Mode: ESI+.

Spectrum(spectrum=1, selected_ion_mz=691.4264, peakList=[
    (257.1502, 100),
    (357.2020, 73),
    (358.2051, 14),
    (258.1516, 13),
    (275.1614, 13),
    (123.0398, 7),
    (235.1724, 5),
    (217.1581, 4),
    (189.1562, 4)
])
Tentative composition C40H60NaO8+. Likely class: Prenol lipids. RT 7.2 min.
Assigned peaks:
  123.0398 C5H8NaO2+
  257.1502 C15H22NaO2+
Ranked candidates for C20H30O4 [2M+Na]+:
  Crispanone, CC=C(C)C(=O)OC1C=C(C)CCC2(O)C(C(C)C)CC(=O)C12C, p=13%
  Lapidine, CC=C(C)C(=O)OC1CC(C)=CC(=O)C2(C)CCC(O)(C(C)C)C12, p=6%
  none of these, p=81%

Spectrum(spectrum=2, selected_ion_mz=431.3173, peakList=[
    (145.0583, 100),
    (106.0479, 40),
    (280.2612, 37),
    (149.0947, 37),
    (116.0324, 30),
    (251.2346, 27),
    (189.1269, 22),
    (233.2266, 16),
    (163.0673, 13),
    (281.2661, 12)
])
Tentative composition C27H43O4+. This scan alone may not settle the call. Much of the strong signal is not assigned to this ion. RT 7.2 min.

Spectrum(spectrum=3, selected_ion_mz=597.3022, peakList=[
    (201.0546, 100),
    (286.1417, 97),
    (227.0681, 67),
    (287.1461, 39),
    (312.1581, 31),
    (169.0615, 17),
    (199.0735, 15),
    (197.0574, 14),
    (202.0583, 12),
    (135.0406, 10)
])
Tentative composition C36H41N2O6+. This scan alone may not settle the call. RT 7.2 min.
Assigned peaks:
  135.0406 C3H7N2O4+
  169.0615 C7H9N2O3+
  201.0546 C12H9O3+
  286.1417 C17H20NO3+
  312.1581 C19H22NO3+

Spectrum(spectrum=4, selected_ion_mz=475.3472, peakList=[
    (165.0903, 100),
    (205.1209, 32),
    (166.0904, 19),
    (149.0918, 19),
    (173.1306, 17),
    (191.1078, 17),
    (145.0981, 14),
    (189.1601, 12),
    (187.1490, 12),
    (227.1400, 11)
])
Tentative composition C29H47O5+. This scan alone may not settle the call. RT 7.2 min.
Assigned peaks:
  165.0903 C10H13O2+
  173.1306 C13H17+
  187.1490 C14H19+
  191.1078 C12H15O2+
  205.1209 C13H17O2+

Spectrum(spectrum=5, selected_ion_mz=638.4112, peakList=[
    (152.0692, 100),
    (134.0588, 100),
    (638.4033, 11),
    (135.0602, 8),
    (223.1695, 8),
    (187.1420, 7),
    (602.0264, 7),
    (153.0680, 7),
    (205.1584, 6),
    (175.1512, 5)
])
[M+H]+ of C38H55NO7; a weak lead is CNc1ccccc1C(=O)OC1CC2(C)C(O)CC3(C)C(C(=O)CC4C5(C)CCC(O)C(C)(CO)C5CCC43C)C2CC1(C)C=O or something close to it. Likely class: Prenol lipids. RT 7.3 min.
Assigned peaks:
  134.0588 C8H8NO+
  152.0692 C8H10NO2+
  153.0680 C12H9+
  205.1584 C14H21O+
  223.1695 C14H23O2+
Ranked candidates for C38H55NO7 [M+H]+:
  CNc1ccccc1C(=O)OC1CC2(C)C(O)CC3(C)C(C(=O)CC4C5(C)CCC(O)C(C)(CO)C5CCC43C)C2CC1(C)C=O, p=25%
  CNc1ccccc1C(=O)OC1CC2(C)C(O)CC3(C)C4(C)CCC5C(C)(CO)C(O)CCC5(C)C4CC4OC43C2CC1(C)C=O, p=18%
  none of these, p=57%

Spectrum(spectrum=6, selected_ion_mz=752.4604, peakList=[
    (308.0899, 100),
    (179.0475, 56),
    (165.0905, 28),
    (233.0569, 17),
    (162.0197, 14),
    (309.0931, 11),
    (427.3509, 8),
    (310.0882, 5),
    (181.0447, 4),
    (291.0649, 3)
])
C39H66N3O9S+; most likely C39H65N3O9S as [M+H]+. No structure assigned. RT 7.3 min.
Assigned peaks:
  165.0905 C10H13O2+
  427.3509 C24H47N2O4+

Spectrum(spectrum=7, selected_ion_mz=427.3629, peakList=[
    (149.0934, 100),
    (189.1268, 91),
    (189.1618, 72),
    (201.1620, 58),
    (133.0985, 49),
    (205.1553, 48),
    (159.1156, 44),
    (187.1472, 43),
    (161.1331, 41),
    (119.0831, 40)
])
C29H47O2+; most likely C29H46O2 as [M+H]+. No structure assigned. RT 7.4 min.
Assigned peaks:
  159.1156 C12H15+
  161.1331 C12H17+
  187.1472 C14H19+
  189.1268 C13H17O+
  189.1618 C14H21+
  201.1620 C15H21+

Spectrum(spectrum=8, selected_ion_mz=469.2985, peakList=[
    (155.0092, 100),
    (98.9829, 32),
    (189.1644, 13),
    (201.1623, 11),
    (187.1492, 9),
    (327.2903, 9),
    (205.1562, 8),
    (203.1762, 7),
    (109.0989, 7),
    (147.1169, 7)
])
Tentative composition C22H45O10+. This spectrum alone may not be enough to confirm it. Much of the strong signal is not assigned to this ion. RT 7.4 min.

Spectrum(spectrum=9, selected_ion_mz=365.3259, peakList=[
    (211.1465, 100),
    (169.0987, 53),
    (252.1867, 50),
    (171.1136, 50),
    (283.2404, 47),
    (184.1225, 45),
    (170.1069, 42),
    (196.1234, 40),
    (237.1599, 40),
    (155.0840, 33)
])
Tentative composition C27H41+. RT 7.5 min.
Assigned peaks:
  155.0840 C12H11+
  211.1465 C16H19+
  283.2404 C21H31+
Ranked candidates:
  Cc1cc2c(c3c1C(C(C)CCCC(C)C)CC3)CCC1CC(O)CCC21C as [M+H-H2O]+, p=9%
  Cc1c2c(cc3c1CCC1(C)C3CCC1C(C)CCCC(C)C)C=CCC2 as [M+H]+, p=5%
  none of these, p=86%

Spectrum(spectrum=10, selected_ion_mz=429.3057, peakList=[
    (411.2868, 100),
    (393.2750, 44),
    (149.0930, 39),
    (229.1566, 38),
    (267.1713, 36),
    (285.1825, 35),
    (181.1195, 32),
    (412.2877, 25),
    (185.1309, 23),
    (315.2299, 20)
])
C27H41O4+; most likely C27H40O4 as [M+H]+. No structure assigned. RT 7.5 min.
Assigned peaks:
  185.1309 C14H17+
  229.1566 C16H21O+
  267.1713 C19H23O+
  285.1825 C19H25O2+
  315.2299 C21H31O2+
  393.2750 C27H37O2+
  411.2868 C27H39O3+

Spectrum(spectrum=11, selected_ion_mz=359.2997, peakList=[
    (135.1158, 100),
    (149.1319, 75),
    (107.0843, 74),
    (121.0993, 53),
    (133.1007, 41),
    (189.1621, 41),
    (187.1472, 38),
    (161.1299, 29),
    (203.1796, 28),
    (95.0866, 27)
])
Tentatively Lithocholic acid, CC(CCC(=O)O)C1CCC2C3CCC4CC(O)CCC4(C)C3CCC12C (C24H40O3, [M+H-H2O]+). Likely class: Steroids and steroid derivatives. RT 7.8 min.
Assigned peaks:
  95.0866 C7H11+
  107.0843 C8H11+
  121.0993 C9H13+
  133.1007 C10H13+
  135.1158 C10H15+
  149.1319 C11H17+
  187.1472 C14H19+
  189.1621 C14H21+
  203.1796 C15H23+
Ranked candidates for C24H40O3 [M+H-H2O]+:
  Lithocholic acid, CC(CCC(=O)O)C1CCC2C3CCC4CC(O)CCC4(C)C3CCC12C, p=58%
  CC(CCC(=O)O)C1CCC2C3CCC4CCCC(O)C4(C)C3CCC12C, p=4%
  7alpha-Hydroxy-5beta-cholan-24-oic Acid, CC(CCC(=O)O)C1CCC2C3C(O)CC4CCCCC4(C)C3CCC12C, p=3%
  none of these, p=35%

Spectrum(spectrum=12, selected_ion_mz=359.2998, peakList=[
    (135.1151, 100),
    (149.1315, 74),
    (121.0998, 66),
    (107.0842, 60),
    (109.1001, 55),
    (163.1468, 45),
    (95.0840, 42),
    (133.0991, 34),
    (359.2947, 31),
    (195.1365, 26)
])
Tentatively Lithocholic acid, CC(CCC(=O)O)C1CCC2C3CCC4CC(O)CCC4(C)C3CCC12C (C24H40O3, [M+H-H2O]+). Likely class: Steroids and steroid derivatives. RT 8.1 min.
Assigned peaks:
  95.0840 C7H11+
  107.0842 C8H11+
  109.1001 C8H13+
  121.0998 C9H13+
  135.1151 C10H15+
  149.1315 C11H17+
  163.1468 C12H19+
  195.1365 C12H19O2+
  359.2947 C24H39O2+ (precursor)
Ranked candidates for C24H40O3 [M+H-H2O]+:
  Lithocholic acid, CC(CCC(=O)O)C1CCC2C3CCC4CC(O)CCC4(C)C3CCC12C, p=59%
  CC(CCC(=O)O)C1CCC2C3CCC4CCCC(O)C4(C)C3CCC12C, p=4%
  7alpha-Hydroxy-5beta-cholan-24-oic Acid, CC(CCC(=O)O)C1CCC2C3C(O)CC4CCCCC4(C)C3CCC12C, p=3%
  none of these, p=34%

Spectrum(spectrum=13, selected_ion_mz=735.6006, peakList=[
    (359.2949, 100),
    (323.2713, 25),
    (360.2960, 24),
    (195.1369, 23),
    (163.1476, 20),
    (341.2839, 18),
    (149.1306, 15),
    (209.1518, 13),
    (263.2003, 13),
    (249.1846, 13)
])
[M+H]+ of C48H78O5; a weak lead is CC(CCC(=O)OC1CCC2(C)C(CCC3C2CCC2(C)C(C(C)CCC(=O)O)CCC32)C1)C1CCC2C3CCC4CC(O)CCC4(C)C3CCC12C or something close to it. RT 8.1 min.
Assigned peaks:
  149.1306 C11H17+
  163.1476 C12H19+
  195.1369 C12H19O2+
  209.1518 C13H21O2+
  249.1846 C16H25O2+
  263.2003 C17H27O2+
  323.2713 C24H35+
  341.2839 C24H37O+
  359.2949 C24H39O2+
Ranked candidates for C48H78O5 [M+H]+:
  CC(CCC(=O)OC1CCC2(C)C(CCC3C2CCC2(C)C(C(C)CCC(=O)O)CCC32)C1)C1CCC2C3CCC4CC(O)CCC4(C)C3CCC12C, p=25%
  CC(CCC(=O)OC(=O)CCC(C)C1CCC2C3CCC4CC(O)CCC4(C)C3CCC12C)C1CCC2C3CCC4CC(O)CCC4(C)C3CCC12C, p=4%
  none of these, p=71%

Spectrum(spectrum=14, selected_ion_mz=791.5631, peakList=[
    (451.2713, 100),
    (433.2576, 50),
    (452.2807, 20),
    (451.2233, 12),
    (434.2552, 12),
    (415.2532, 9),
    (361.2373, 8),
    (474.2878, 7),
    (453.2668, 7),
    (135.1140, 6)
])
Tentative composition C48H80KO6+. This ion alone may not settle the call. Much of the strong signal is not assigned to this ion. RT 8.2 min.

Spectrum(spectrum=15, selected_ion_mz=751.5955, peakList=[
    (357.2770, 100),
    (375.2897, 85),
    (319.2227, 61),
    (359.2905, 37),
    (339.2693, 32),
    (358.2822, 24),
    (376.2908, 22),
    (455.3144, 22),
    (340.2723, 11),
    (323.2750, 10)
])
Tentative composition C48H79O6+. This scan alone may not settle the call. RT 8.4 min.
Assigned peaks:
  319.2227 C20H31O3+
  323.2750 C24H35+
  339.2693 C24H35O+
  357.2770 C24H37O2+
  359.2905 C24H39O2+
  375.2897 C24H39O3+
  455.3144 C29H43O4+
Ranked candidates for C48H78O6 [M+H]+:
  CC(CCC(=O)O)C1CCC2C3CCC4CC(OC(=O)CCC(C)C5CCC6C7CC(O)C8CC(O)CCC8(C)C7CCC56C)CCC4(C)C3CCC12C, p=8%
  CC(CCC(=O)OC1CCC2(C)C(CCC3C2CC(O)C2(C)C(C(C)CCC(=O)O)CCC32)C1)C1CCC2C3CCC4CC(O)CCC4(C)C3CCC12C, p=5%
  CC(CCC(=O)O)C1CCC2C3CCC4CC(OC(=O)CCC(C)C5CCC6C7CCC8CC(O)CCC8(C)C7CC(O)C56C)CCC4(C)C3CCC12C, p=5%
  CC(CCC(=O)OC1CCC2(C)C(C1)CC(O)C1C2CCC2(C)C(C(C)CCC(=O)O)CCC12)C1CCC2C3CCC4CC(O)CCC4(C)C3CCC12C (in silico), p=4%
  CC(CCC(=O)O)C1CCC2C3CCC4CC(OC(=O)CCC(C)C5CCC6C7C(O)CC8CC(O)CCC8(C)C7CCC56C)CCC4(C)C3CCC12C, p=3%
  none of these, p=75%

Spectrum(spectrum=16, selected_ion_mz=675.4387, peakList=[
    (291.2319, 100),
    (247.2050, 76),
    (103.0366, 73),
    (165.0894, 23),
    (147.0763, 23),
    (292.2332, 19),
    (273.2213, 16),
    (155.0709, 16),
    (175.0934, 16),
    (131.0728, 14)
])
Tentative composition C35H63O12+. This ion alone may not settle the call. RT 8.5 min.
Assigned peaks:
  155.0709 C8H11O3+
  165.0894 C10H13O2+
  247.2050 C17H27O+
  273.2213 C19H29O+
  291.2319 C19H31O2+

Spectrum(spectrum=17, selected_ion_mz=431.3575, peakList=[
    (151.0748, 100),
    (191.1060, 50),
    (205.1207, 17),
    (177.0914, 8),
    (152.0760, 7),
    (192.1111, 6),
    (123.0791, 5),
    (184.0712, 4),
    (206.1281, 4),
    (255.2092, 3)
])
Tentative composition C28H47O3+. Likely class: Prenol lipids. RT 8.5 min.
Assigned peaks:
  123.0791 C8H11O+
  151.0748 C9H11O2+
  177.0914 C11H13O2+
  191.1060 C12H15O2+
  205.1207 C13H17O2+
Ranked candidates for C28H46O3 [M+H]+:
  Cc1c(O)cc2c(c1C)OC(C)(CCCC(C)CCCC(C)CCCC(C)C=O)CC2 (in silico), p=13%
  Cc1c(O)cc2c(c1C)OC(C)(CCCC(C)CCCC(C)CCC1OC1(C)C)CC2 (in silico), p=4%
  none of these, p=83%

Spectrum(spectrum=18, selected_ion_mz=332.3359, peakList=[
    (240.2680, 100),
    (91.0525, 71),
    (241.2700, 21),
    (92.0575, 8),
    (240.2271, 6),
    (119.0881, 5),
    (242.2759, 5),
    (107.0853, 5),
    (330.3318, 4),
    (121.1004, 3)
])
[M]+ of C23H42N; a weak lead is Benzyl-dimethyl-tetradecylammonium, CCCCCCCCCCCCCC[N+](C)(C)Cc1ccccc1 or something close to it. RT 8.7 min.
Assigned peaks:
  91.0525 C7H7+
  107.0853 C8H11+
  240.2680 C16H34N+
Ranked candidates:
  Benzyl-dimethyl-tetradecylammonium, CCCCCCCCCCCCCC[N+](C)(C)Cc1ccccc1 as [M]+, p=35%
  N-benzylhexadecan-1-amine, CCCCCCCCCCCCCCCCNCc1ccccc1 as [M+H]+, p=3%
  none of these, p=62%

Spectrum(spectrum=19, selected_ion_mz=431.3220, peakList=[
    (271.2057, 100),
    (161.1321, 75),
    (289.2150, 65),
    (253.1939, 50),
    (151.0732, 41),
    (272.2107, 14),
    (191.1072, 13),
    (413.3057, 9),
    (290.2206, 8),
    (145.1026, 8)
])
C27H43O4+; most likely C27H42O4 as [M+H]+. No structure assigned. RT 8.7 min.
Assigned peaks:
  145.1026 C11H13+
  161.1321 C12H17+
  191.1072 C12H15O2+
  253.1939 C19H25+
  271.2057 C19H27O+
  289.2150 C19H29O2+
  413.3057 C27H41O3+
Ranked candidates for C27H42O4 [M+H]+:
  1beta-Hydroxycrabbogenin, C=C1CCC2(OC1)OC1CC3C4CCC5CC(O)CC(O)C5(C)C4CCC3(C)C1C2C, p=10%
  CC1C2C(CC3C4CCC5CC(O)CCC5(C)C4C=CC32C)OC12CCC(C)(O)CO2, p=5%
  Nuatigenin, CC1C2C(CC3C4CC=C5CC(O)CCC5(C)C4CCC32C)OC12CCC(C)(CO)O2, p=4%
  none of these, p=81%

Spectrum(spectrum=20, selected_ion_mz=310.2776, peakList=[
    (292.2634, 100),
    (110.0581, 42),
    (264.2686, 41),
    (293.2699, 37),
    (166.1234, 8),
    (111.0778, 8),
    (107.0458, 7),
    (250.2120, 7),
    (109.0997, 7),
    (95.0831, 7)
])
Tentative composition C19H36NO2+. This scan alone may not settle the call. RT 8.7 min.
Assigned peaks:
  109.0997 C8H13+
  110.0581 C6H8NO+
  166.1234 C10H16NO+
  264.2686 C18H34N+
  292.2634 C19H34NO+

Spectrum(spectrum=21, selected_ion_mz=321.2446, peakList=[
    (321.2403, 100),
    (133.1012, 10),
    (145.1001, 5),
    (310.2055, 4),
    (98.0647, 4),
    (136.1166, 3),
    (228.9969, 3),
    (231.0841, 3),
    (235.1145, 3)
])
The ion is C20H33O3+. This scan alone may not settle the call. RT 9.0 min.

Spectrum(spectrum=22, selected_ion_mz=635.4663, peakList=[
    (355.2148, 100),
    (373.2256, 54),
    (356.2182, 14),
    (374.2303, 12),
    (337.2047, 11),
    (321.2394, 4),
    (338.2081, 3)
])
The ion is C36H68KO6+. This ion alone may not settle the call. RT 9.1 min.

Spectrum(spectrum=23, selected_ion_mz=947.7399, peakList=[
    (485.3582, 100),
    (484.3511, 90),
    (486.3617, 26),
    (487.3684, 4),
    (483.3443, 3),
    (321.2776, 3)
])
Tentative composition C58H100NaO8+. This ion alone may not settle the call. RT 9.2 min.

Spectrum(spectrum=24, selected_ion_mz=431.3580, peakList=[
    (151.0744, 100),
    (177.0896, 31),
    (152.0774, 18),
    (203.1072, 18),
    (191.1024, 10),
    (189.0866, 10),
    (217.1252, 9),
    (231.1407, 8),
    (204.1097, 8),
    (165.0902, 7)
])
Tentative composition C28H47O3+. RT 9.2 min.
Assigned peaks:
  151.0744 C9H11O2+
  165.0902 C10H13O2+
  177.0896 C11H13O2+
  203.1072 C13H15O2+
Ranked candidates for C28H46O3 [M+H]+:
  Cc1c(O)cc2c(c1C)OC(C)(C(=O)CCC(C)CCCC(C)CCCC(C)C)CC2 (in silico), p=8%
  Cc1c(O)cc2c(c1C)OC(C)(CCCC(C)CCCC(C)CCCC(C)C)CC2=O, p=5%
  Cc1cc(O)c(C=O)c2c1OC(C)(CCCC(C)CCCC(C)CCCC(C)C)CC2, p=4%
  Cc1c(O)cc2c(c1C)OC(C)(CCCC(C)CCCC(C)CCCC(C)C=O)CC2 (in silico), p=3%
  none of these, p=80%

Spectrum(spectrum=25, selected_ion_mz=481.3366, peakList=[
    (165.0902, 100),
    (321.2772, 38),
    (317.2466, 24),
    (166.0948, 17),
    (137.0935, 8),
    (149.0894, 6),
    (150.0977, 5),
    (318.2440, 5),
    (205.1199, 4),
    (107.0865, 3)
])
Tentative composition C31H45O4+. RT 9.3 min.
Assigned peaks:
  165.0902 C10H13O2+
  317.2466 C21H33O2+
  321.2772 C21H37O2+

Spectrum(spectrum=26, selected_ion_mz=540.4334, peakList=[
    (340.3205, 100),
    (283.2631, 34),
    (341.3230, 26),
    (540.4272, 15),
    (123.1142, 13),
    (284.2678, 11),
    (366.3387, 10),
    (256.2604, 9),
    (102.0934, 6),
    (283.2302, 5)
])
C31H58NO6+; most likely C31H57NO6 as [M+H]+. No structure assigned. Likely class: Fatty Acyls. RT 9.4 min.
Assigned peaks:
  256.2604 C16H34NO+
  283.2631 C18H35O2+
  340.3205 C21H42NO2+
  366.3387 C23H44NO2+
  540.4272 C31H58NO6+ (precursor)
Ranked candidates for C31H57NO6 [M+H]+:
  CCCCCCCCCCCCCCCC(=O)OCCN1C(C)(C)CC(OC(=O)CCC(=O)O)CC1(C)C (in silico), p=23%
  none of these, p=77%

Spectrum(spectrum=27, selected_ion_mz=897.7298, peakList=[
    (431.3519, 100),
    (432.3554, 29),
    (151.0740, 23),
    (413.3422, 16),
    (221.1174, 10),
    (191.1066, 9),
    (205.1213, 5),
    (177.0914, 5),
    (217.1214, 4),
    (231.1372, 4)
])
Tentative composition C56H97O8+. RT 9.4 min.
Assigned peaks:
  151.0740 C9H11O2+
  177.0914 C11H13O2+
  191.1066 C12H15O2+
  205.1213 C13H17O2+
  221.1174 C13H17O3+
  413.3422 C28H45O2+
  431.3519 C28H47O3+

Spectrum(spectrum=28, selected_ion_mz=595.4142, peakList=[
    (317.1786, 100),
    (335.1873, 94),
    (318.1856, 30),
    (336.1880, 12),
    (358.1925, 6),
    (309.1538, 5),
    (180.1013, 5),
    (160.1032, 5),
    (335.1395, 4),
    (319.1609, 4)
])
Tentative composition C36H60KO4+. This ion alone may not settle the call. Much of the strong signal is not assigned to this ion. RT 9.8 min.

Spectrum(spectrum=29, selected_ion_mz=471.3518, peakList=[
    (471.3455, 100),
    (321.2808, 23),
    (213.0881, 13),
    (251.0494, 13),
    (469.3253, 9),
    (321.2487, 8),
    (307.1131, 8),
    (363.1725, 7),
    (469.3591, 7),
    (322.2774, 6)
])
Tentative composition C30H47O4+. This scan alone may not settle the call. RT 9.8 min.

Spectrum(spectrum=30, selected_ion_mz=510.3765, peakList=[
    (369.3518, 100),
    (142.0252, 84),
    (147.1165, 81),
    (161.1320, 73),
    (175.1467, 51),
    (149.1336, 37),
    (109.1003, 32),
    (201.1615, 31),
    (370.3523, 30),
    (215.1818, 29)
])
C29H53NO4P+; most likely C29H52NO4P as [M+H]+. No structure assigned. Likely class: Steroids and steroid derivatives. RT 9.9 min.
Assigned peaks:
  109.1003 C8H13+
  142.0252 C2H9NO4P+
  147.1165 C11H15+
  149.1336 C11H17+
  161.1320 C12H17+
  175.1467 C13H19+
  201.1615 C15H21+
  215.1818 C16H23+
  369.3518 C27H45+
Ranked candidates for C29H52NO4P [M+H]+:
  CC(C)CCCC(C)C1CCC2C3CC=C4CC(OP(=O)(O)OCCN)CCC4(C)C3CCC12C, p=22%
  CC(C)CCCC(C)C1CCC2C3CC=C4CC(NCCOP(=O)(O)O)CCC4(C)C3CCC12C (in silico), p=4%
  none of these, p=74%

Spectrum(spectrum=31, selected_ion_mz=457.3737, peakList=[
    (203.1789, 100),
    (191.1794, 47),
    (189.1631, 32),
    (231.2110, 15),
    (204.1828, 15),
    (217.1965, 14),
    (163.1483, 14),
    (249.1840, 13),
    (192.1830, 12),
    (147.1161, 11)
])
[M+H]+ of C30H48O3; a weak lead is Oleanolic acid, CC1(C)CCC2(C(=O)O)CCC3(C)C(=CCC4C5(C)CCC(O)C(C)(C)C5CCC43C)C2C1 or something close to it. Likely class: Prenol lipids. RT 9.9 min.
Assigned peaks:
  147.1161 C11H15+
  163.1483 C12H19+
  189.1631 C14H21+
  191.1794 C14H23+
  203.1789 C15H23+
  217.1965 C16H25+
  231.2110 C17H27+
  249.1840 C16H25O2+
Ranked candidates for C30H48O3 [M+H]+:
  Oleanolic acid, CC1(C)CCC2(C(=O)O)CCC3(C)C(=CCC4C5(C)CCC(O)C(C)(C)C5CCC43C)C2C1, p=11%
  Ursolic acid, CC1CCC2(C(=O)O)CCC3(C)C(=CCC4C5(C)CCC(O)C(C)(C)C5CCC43C)C2C1C, p=11%
  Katonic acid, CC1(C(=O)O)CCC2(C)CCC3(C)C(=CCC4C5(C)CCC(O)C(C)(C)C5CCC43C)C2C1, p=7%
  Ursolic acid (Malol), CC1CC(C(=O)O)C2CCC3(C)C(=CCC4C5(C)CCC(O)C(C)(C)C5CCC43C)C2C1C, p=5%
  Oleanolic Acid (Caryophyllin), CC1(C)CC(C(=O)O)C2CCC3(C)C(=CCC4C5(C)CCC(O)C(C)(C)C5CCC43C)C2C1, p=5%
  none of these, p=61%

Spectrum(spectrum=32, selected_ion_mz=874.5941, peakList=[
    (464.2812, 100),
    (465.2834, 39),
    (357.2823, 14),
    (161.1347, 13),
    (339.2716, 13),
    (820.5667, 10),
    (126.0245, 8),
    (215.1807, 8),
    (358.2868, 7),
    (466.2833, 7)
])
Tentative composition C50H84NO9S+. This scan alone may not settle the call. RT 9.9 min.
Assigned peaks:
  161.1347 C9H21S+
Ranked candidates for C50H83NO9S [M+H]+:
  CC(CCC(=O)OC1CCC2(C)C(CCC3C2CC(O)C2(C)C(C(C)CCC(=O)NCCS(=O)(=O)O)CCC32)C1)C1CCC2C3C(O)CC4CC(O)CCC4(C)C3CCC12C, p=11%
  CC(CCC(=O)OC1CCC2(C)C(C1)CC(O)C1C2CCC2(C)C(C(C)CCC(=O)NCCS(=O)(=O)O)CCC12)C1CCC2C3C(O)CC4CC(O)CCC4(C)C3CCC12C, p=8%
  none of these, p=81%

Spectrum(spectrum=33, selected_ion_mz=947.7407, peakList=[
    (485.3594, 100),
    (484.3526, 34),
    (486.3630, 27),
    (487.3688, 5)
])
Tentative composition C58H100NaO8+. This ion alone may not settle the call. RT 10.0 min.

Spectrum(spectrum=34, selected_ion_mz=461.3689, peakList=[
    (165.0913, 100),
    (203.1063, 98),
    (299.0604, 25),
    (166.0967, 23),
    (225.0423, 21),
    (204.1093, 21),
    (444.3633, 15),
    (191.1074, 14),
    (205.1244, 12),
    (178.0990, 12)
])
Tentative composition C29H49O4+. Likely class: Prenol lipids. RT 10.1 min.
Assigned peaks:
  165.0913 C10H13O2+
  191.1074 C12H15O2+
  203.1063 C13H15O2+
  205.1244 C13H17O2+
Ranked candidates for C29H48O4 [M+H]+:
  13'-carboxy-alpha-tocopherol, Cc1c(C)c2c(c(C)c1O)CCC(C)(CCCC(C)CCCC(C)CCCC(C)C(=O)O)O2, p=30%
  Cc1c(C)c2c(c(C)c1O)CC1(OO1)C(C)(CCCC(C)CCCC(C)CCCC(C)C)O2, p=10%
  Cc1c(C)c2c(c(C)c1O)CC(=O)C(C)(CCCC(C)CCCC(C)CCCC(C)CO)O2 (in silico), p=4%
  none of these, p=56%

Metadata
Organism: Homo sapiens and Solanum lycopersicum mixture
Instrument: maXis
Study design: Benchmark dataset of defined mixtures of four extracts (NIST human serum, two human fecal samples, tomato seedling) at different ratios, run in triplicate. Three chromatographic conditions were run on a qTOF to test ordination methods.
Serum percent: 25
Extract: 70/30 methanol/water, SPE Oasis HLB
Material: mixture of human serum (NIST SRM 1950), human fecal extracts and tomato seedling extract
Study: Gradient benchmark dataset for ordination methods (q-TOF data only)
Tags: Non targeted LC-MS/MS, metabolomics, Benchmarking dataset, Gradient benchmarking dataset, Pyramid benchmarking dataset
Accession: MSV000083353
